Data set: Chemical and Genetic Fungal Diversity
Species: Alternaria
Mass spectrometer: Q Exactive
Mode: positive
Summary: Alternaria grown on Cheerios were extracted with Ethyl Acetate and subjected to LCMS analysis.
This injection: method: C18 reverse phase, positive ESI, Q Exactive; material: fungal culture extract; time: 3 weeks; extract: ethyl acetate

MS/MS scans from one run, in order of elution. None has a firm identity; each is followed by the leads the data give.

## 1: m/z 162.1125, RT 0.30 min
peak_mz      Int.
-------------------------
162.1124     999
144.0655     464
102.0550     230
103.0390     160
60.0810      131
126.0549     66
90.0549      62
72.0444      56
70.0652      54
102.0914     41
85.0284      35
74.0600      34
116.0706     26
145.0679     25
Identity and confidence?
The ion is C7H16NO3+. Estimated probability 1.00.
Peaks: 162.1124 C7H16NO3+ precursor; 116.0706 C5H10NO2+; 103.0390 C4H7O3+; 102.0914 C5H12NO+; 102.0550 C4H8NO2+; 90.0549 C3H8NO2+; 85.0284 C4H5O2+; 74.0600 C3H8NO+; 72.0444 C3H6NO+; 70.0652 C4H8N+; 60.0810 C3H10N+

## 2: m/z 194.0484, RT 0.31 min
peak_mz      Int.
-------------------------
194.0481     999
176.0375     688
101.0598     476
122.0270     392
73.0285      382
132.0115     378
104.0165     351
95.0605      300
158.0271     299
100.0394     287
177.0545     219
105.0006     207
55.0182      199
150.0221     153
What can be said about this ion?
Ion formula probably C6H12NO4S+. Estimated probability 0.59.
Peaks: 194.0481 C6H12NO4S+ precursor; 176.0375 C6H10NO3S+; 158.0271 C6H8NO2S+; 150.0221 C4H8NO3S+; 132.0115 C4H6NO2S+; 122.0270 C3H8NO2S+; 105.0006 C3H5O2S+; 104.0165 C3H6NOS+; 101.0598 C5H9O2+; 100.0394 C4H6NO2+; 73.0285 C3H5O2+; 55.0182 C3H3O+

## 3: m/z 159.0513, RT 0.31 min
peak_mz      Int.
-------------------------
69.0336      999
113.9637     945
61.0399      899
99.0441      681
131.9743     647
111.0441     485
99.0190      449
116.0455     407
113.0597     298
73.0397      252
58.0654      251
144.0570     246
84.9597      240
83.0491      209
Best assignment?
Likely formula C4H6N4O3 ([M+H]+, ion C4H7N4O3+).
